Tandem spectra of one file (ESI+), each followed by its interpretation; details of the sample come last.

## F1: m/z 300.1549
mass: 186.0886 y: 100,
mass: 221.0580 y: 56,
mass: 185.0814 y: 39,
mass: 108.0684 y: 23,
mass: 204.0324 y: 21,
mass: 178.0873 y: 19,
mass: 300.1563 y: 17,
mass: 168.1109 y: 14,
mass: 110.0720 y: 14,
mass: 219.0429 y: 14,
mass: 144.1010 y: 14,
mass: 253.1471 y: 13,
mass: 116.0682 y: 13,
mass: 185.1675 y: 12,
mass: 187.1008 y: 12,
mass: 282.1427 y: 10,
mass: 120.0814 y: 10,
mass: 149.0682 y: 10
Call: Precursor loses H2O to 282.1427, C5H8O4 to 168.1109. Small ions: 120.0814 C8H10N+. No formula scored well. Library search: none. Observed at 0.9 min.

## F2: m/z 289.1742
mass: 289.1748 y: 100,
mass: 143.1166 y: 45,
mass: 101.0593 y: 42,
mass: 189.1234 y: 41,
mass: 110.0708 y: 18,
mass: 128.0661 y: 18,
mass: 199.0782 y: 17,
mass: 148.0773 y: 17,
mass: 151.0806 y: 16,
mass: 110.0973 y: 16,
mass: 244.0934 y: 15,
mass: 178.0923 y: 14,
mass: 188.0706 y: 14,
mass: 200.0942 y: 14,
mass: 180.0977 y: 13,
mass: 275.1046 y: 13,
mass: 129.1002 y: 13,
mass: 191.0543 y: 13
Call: Precursor loses C6H10O4 to 143.1166. Small ions: 110.0973 C7H12N+. No formula scored well. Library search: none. Observed at 0.9 min.

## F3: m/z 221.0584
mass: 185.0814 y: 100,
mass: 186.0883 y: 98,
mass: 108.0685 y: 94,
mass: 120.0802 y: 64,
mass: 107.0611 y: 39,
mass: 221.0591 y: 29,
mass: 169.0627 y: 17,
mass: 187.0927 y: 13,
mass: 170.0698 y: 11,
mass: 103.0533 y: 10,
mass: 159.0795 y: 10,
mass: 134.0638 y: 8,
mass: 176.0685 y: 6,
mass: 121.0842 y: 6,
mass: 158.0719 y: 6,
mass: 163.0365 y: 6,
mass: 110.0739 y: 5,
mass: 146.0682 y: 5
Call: Ion C10H10ClN4+, likely [M+H]+ of C10H9ClN4; structure open. Observed at 1.0 min.
Candidates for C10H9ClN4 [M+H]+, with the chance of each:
- 4-N-(6-chloropyridazin-3-yl)benzene-1,4-diamine, Nc1ccc(Nc2ccc(Cl)nn2)cc1: 0.27
- 4-N-(5-chloropyrimidin-2-yl)benzene-1,4-diamine, Nc1ccc(Nc2ncc(Cl)cn2)cc1: 0.04
- Nc1ccc(Nc2nccc(Cl)n2)cc1 (in silico): 0.03
- other: 0.66
Fragment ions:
- 103.0533 C8H7+
- 107.0611 C6H7N2+
- 120.0802 C8H10N+
- 158.0719 C9H8N3+
- 170.0698 C10H8N3+
- 185.0814 C10H9N4+
- 221.0591 C10H10ClN4+ (precursor)

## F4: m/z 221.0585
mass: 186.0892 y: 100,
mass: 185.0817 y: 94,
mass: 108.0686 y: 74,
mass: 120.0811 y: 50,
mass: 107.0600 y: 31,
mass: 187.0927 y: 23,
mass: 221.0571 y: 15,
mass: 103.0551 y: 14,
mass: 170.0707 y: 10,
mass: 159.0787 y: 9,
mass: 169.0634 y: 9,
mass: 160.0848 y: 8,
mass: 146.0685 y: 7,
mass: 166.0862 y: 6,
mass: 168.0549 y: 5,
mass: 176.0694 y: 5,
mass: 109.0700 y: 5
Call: Ion C10H10ClN4+, likely [M+H]+ of C10H9ClN4; structure open. Observed at 1.0 min.
Candidates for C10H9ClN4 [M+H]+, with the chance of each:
- 4-N-(6-chloropyridazin-3-yl)benzene-1,4-diamine, Nc1ccc(Nc2ccc(Cl)nn2)cc1: 0.27
- 4-N-(5-chloropyrimidin-2-yl)benzene-1,4-diamine, Nc1ccc(Nc2ncc(Cl)cn2)cc1: 0.04
- Nc1ccc(Nc2nccc(Cl)n2)cc1 (in silico): 0.03
- other: 0.66
Fragment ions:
- 103.0551 C8H7+
- 107.0600 C6H7N2+
- 120.0811 C8H10N+
- 170.0707 C10H8N3+
- 185.0817 C10H9N4+
- 221.0571 C10H10ClN4+ (precursor)

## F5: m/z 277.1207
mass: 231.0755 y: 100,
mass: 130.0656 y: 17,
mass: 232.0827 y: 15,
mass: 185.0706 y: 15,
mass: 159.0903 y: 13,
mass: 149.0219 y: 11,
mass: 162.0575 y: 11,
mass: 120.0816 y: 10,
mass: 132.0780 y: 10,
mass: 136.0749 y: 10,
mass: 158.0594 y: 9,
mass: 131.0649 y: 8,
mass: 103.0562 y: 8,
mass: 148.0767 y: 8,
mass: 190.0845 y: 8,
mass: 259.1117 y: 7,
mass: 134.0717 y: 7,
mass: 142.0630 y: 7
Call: Small ions: 130.0656 C9H8N+, 120.0816 C8H10N+. Often a marker: 130.0656 (indole methylene); isomers are possible. No formula scored well. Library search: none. Observed at 1.0 min.

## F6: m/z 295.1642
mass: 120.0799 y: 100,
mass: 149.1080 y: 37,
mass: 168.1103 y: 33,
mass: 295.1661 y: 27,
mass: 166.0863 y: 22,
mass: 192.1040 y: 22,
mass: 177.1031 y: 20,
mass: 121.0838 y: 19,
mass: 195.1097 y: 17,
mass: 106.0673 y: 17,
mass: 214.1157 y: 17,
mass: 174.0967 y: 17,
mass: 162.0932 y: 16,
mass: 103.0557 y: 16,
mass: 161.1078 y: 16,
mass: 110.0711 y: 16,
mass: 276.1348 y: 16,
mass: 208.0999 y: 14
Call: Tentative composition C15H23N2O4+. This scan alone may not settle the call. Observed at 1.0 min.

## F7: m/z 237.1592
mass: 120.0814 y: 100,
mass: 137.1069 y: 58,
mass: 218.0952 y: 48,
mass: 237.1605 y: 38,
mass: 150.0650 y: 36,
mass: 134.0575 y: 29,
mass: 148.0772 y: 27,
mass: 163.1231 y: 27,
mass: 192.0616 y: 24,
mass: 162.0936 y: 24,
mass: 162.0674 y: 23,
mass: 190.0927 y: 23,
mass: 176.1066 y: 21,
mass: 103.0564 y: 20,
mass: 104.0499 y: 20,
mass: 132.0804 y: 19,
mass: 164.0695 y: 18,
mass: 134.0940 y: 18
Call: Tentative composition C13H21N2O2+. Observed at 1.0 min.

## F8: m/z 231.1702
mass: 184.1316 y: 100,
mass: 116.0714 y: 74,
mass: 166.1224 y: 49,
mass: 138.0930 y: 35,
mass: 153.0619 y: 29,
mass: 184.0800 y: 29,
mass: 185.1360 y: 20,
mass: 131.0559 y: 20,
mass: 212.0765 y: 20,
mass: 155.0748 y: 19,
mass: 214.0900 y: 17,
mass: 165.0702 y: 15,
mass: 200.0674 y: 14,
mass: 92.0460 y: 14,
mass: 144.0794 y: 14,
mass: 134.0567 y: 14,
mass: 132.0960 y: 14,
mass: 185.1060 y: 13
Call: Tentative composition C11H23N2O3+. The call may need more than this one scan. Some main peaks are unassigned, so the spectrum may be mixed. Observed at 1.0 min.

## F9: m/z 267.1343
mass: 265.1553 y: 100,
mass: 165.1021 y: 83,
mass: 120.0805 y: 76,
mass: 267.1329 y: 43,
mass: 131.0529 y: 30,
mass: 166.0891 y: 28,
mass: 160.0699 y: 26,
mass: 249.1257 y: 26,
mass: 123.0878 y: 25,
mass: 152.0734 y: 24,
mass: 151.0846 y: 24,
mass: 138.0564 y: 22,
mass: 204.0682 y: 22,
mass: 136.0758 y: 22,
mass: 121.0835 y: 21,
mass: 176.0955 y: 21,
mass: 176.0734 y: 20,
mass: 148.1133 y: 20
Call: Tentative composition C13H19N2O4+. This scan alone may not settle the call. Observed at 1.0 min.

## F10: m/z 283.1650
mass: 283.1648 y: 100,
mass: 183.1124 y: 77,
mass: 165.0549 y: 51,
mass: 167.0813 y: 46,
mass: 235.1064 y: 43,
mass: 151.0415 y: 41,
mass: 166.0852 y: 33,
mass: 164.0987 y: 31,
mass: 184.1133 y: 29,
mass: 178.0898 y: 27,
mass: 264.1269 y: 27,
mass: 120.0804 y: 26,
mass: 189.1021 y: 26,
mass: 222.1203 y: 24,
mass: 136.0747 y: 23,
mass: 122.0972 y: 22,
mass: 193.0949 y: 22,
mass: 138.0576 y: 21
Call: Small ions: 122.0972 C8H12N+, 120.0804 C8H10N+. Often a marker: 120.0804 (phenylalanine immonium); isomers are possible. Ranked ion formulas (unconfirmed): C14H23N2O4+, score 0.30. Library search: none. Observed at 1.2 min.

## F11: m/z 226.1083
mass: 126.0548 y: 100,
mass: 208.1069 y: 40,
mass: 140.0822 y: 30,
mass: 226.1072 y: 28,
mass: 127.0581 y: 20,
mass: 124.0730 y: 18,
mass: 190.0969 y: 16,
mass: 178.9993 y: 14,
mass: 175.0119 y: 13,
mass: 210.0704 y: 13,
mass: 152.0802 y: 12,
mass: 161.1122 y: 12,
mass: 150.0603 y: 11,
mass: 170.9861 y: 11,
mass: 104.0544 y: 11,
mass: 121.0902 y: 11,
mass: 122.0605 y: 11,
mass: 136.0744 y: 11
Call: Tentative composition C11H16NO4+. Observed at 1.4 min.

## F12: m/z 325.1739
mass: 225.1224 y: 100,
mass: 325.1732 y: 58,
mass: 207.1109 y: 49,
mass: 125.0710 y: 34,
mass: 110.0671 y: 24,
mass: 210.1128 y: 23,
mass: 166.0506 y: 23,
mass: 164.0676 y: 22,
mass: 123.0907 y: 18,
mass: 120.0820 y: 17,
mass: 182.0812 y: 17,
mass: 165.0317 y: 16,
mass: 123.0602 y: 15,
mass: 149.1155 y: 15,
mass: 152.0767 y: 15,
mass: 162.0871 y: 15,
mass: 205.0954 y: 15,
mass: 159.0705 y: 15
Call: Tentative composition C16H25N2O5+. The call may need more than this one scan. Observed at 1.5 min.
Fragment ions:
- 123.0907 C7H11N2+
- 125.0710 C6H9N2O+
- 149.1155 C7H17O3+
- 166.0506 C8H8NO3+
- 182.0812 C9H12NO3+
- 205.0954 C11H13N2O2+
- 207.1109 C11H15N2O2+
- 210.1128 C11H16NO3+
- 225.1224 C11H17N2O3+
- 325.1732 C16H25N2O5+ (precursor)

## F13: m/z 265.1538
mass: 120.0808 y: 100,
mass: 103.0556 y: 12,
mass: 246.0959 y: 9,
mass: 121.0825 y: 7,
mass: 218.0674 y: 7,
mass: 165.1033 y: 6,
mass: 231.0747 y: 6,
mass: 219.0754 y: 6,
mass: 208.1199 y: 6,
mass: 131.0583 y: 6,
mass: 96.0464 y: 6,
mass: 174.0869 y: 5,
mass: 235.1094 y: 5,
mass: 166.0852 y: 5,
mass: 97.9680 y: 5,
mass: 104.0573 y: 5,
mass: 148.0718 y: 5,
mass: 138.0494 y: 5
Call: Ion C14H21N2O3+, likely [M+H]+ of C14H20N2O3; structure open. Likely class: Carboxylic acids and derivatives. Observed at 1.5 min.
Fragment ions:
- 120.0808 C8H10N+
- 166.0852 C9H12NO2+

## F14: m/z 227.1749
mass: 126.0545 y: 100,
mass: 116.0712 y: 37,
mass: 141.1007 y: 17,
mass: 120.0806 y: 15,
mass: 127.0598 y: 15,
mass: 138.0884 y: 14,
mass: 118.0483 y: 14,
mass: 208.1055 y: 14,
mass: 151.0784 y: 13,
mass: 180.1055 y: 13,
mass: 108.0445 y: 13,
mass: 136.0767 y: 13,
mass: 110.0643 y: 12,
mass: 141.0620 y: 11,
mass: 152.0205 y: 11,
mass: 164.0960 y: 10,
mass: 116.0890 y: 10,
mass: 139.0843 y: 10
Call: Tentative composition C12H23N2O2+. Observed at 1.5 min.
Fragment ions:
- 108.0445 C6H6NO+
- 116.0712 C5H10NO2+
- 120.0806 C8H10N+
- 126.0545 C6H8NO2+
- 141.1007 C7H13N2O+

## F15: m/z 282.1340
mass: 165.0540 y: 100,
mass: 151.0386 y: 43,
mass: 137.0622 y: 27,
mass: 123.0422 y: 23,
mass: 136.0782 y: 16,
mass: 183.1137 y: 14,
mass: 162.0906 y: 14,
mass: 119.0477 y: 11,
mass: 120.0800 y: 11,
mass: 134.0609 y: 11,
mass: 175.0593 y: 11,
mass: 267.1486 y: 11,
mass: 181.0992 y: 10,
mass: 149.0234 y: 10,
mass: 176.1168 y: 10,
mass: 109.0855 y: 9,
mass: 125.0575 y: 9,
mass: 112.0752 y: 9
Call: Ion C14H20NO5+, likely [M+H]+ of C14H19NO5; structure open. Observed at 1.5 min.
Candidates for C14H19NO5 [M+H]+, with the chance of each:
- CC(C)(C)OC(=O)NC(Cc1ccc(O)cc1)C(=O)O: 0.10
- other: 0.90
Fragment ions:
- 112.0752 C6H10NO+
- 119.0477 C8H7O+
- 120.0800 C8H10N+
- 134.0609 C8H8NO+
- 149.0234 C8H5O3+
- 151.0386 C8H7O3+
- 162.0906 C10H12NO+
- 165.0540 C9H9O3+
- 175.0593 C7H11O5+

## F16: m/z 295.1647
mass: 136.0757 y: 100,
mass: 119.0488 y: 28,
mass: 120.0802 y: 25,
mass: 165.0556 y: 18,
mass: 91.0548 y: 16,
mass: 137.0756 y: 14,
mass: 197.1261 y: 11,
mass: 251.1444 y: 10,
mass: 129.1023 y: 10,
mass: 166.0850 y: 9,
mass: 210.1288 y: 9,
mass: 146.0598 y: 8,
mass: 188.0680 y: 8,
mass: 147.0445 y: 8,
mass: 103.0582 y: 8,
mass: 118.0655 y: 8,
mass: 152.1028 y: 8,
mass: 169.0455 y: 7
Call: Ion C15H23N2O4+, likely [M+H]+ of C15H22N2O4; structure open. Likely class: Carboxylic acids and derivatives. Observed at 1.5 min.
Candidates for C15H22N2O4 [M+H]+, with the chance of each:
- 2-(6-aminohexanoylamino)-3-(4-hydroxyphenyl)propanoic acid, NCCCCCC(=O)NC(Cc1ccc(O)cc1)C(=O)O: 0.07
- H-Leu-Tyr-OH, CC(C)CC(N)C(=O)NC(Cc1ccc(O)cc1)C(=O)O: 0.06
- Ile-Tyr, CCC(C)C(N)C(=O)NC(Cc1ccc(O)cc1)C(=O)O: 0.04
- other: 0.83
Fragment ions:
- 91.0548 C7H7+
- 118.0655 C8H8N+
- 119.0488 C8H7O+
- 120.0802 C8H10N+
- 129.1023 C6H13N2O+
- 136.0757 C8H10NO+
- 146.0598 C9H8NO+
- 147.0445 C9H7O2+
- 165.0556 C9H9O3+
- 166.0850 C9H12NO2+

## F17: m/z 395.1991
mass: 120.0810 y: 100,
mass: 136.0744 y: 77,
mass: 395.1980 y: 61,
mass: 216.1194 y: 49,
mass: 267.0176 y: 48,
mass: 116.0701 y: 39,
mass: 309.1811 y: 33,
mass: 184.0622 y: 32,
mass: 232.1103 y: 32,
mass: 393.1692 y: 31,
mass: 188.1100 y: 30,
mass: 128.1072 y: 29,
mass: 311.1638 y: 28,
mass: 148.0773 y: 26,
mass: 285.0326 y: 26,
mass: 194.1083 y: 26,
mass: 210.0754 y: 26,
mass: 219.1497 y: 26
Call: Small ions: 120.0810 C8H10N+, 116.0701 C5H10NO2+. Often a marker: 120.0810 (phenylalanine immonium); isomers are possible. No formula scored well. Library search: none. Observed at 1.5 min.

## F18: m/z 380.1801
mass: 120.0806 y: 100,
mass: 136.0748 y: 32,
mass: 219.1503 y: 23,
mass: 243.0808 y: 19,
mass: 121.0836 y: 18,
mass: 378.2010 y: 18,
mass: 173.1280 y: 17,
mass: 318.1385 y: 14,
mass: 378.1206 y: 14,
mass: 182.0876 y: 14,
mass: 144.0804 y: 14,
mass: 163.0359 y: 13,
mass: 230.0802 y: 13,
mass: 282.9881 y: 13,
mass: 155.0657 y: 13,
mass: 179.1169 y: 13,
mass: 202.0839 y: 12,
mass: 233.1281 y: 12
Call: Tentative composition C16H27N3NaO6+. Another ion of the same compound would help confirm this. Observed at 1.6 min.
Fragment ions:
- 120.0806 C8H10N+
- 136.0748 C8H10NO+
- 144.0804 C10H10N+
- 155.0657 C3H11N2O5+
- 173.1280 C8H17N2O2+
- 179.1169 C10H15N2O+
- 202.0839 C10H13NNaO2+
- 219.1503 C13H19N2O+
- 230.0802 C13H12NO3+
- 233.1281 C13H17N2O2+

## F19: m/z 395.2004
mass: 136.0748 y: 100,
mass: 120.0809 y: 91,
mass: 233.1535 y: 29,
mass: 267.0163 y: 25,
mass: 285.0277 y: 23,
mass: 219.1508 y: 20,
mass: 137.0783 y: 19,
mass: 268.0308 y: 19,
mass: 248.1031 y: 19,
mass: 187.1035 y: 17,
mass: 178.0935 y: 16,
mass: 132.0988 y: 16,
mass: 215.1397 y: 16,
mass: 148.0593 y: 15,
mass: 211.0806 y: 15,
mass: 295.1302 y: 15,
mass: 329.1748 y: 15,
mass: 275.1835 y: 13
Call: Small ions: 120.0809 C8H10N+. Often a marker: 120.0809 (phenylalanine immonium); isomers are possible. No formula scored well. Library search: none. Observed at 1.7 min.

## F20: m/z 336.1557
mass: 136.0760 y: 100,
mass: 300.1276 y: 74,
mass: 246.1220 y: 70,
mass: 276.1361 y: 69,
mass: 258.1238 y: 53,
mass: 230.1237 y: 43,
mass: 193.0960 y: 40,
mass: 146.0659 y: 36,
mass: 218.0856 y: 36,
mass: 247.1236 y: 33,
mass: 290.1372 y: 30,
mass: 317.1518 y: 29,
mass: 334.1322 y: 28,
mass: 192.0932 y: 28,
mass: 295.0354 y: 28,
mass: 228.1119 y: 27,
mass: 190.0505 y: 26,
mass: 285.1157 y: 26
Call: Precursor loses C2H4O2 to 276.1361. No formula scored well. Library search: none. Observed at 1.7 min.

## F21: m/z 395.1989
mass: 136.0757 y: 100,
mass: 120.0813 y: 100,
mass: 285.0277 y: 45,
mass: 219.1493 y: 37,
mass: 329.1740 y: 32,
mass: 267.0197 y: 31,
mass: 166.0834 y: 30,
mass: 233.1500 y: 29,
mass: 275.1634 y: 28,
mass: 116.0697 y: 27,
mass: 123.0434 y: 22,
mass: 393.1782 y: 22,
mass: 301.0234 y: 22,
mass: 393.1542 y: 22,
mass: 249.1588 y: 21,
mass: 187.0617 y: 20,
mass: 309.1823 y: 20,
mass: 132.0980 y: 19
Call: Small ions: 120.0813 C8H10N+, 116.0697 C5H10NO2+. Often a marker: 120.0813 (phenylalanine immonium); isomers are possible. No formula scored well. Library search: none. Observed at 1.7 min.

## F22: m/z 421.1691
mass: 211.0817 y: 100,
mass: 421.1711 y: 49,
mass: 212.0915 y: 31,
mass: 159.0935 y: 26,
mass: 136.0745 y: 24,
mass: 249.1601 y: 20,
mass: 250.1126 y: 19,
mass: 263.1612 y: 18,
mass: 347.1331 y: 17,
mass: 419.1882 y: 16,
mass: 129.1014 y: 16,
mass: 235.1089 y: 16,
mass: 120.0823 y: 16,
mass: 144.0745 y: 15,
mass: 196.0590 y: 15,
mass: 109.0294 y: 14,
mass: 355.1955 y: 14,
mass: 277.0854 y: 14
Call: Small ions: 109.0294 C6H5O2+. No formula scored well. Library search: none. Observed at 1.8 min.

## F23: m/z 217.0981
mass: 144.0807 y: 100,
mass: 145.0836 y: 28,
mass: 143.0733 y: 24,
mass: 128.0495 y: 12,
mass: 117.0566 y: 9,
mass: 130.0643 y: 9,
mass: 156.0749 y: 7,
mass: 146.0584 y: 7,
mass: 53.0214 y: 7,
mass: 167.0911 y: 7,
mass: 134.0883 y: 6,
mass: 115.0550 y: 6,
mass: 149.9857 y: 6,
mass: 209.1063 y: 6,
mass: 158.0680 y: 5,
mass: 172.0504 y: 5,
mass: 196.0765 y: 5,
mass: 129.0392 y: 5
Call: Ion C12H13N2O2+, likely [M+H]+ of C12H12N2O2; structure open. Likely class: Indoles and derivatives. Observed at 1.8 min.
Fragment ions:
- 115.0550 C9H7+
- 128.0495 C9H6N+
- 130.0643 C9H8N+
- 144.0807 C10H10N+
- 146.0584 C9H8NO+

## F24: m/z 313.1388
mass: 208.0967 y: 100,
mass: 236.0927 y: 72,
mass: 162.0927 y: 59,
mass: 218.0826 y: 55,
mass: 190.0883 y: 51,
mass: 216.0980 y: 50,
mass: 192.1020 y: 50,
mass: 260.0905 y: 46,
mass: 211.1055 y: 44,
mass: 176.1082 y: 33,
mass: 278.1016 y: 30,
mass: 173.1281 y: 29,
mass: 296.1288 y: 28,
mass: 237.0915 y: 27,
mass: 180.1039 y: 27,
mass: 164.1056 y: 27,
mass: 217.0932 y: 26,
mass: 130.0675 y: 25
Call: Tentative composition C14H21N2O6+. Observed at 1.8 min.
Fragment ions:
- 164.1056 C10H14NO+
- 173.1281 C8H17N2O2+
- 192.1020 C11H14NO2+
- 208.0967 C11H14NO3+
- 211.1055 C10H15N2O3+
- 236.0927 C12H14NO4+
- 260.0905 C14H14NO4+
- 278.1016 C14H16NO5+

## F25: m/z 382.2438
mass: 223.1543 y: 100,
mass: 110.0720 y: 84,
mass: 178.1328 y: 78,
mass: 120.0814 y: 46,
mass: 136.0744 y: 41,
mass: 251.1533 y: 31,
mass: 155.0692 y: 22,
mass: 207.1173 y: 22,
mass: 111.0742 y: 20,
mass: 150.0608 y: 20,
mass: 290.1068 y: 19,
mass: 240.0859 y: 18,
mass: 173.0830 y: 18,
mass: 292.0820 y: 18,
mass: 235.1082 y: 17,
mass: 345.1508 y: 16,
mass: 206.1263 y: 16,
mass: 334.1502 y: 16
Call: Tentative composition C18H32N5O4+. This scan alone may not settle the call. Observed at 2.0 min.
Candidates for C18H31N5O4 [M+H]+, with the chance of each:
- CCC(C)C(NC(=O)C(NC(=O)C(N)Cc1cnc[nH]1)C(C)CC)C(=O)O: 0.10
- CC(C)CC(NC(=O)C(CC(C)C)NC(=O)C(N)Cc1cnc[nH]1)C(=O)O: 0.08
- CC(C)CC(N)C(=O)NC(Cc1cnc[nH]1)C(=O)NC(CC(C)C)C(=O)O: 0.07
- CCC(C)C(NC(=O)C(N)Cc1cnc[nH]1)C(=O)NC(CC(C)C)C(=O)O: 0.07
- CCC(C)C(NC(=O)C(Cc1cnc[nH]1)NC(=O)C(N)CC(C)C)C(=O)O: 0.06
- other: 0.62
Fragment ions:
- 110.0720 C5H8N3+
- 120.0814 C8H10N+
- 136.0744 C8H10NO+
- 155.0692 C8H11O3+
- 178.1328 C10H16N3+
- 223.1543 C11H19N4O+
- 235.1082 C12H15N2O3+
- 251.1533 C17H19N2+

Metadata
Listed for the study as a whole: Homo sapiens, Rattus norvegicus
MS platform: maXis
Preparation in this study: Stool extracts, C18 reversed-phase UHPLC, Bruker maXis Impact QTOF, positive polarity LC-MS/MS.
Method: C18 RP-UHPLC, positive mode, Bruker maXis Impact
Material: stool
Project: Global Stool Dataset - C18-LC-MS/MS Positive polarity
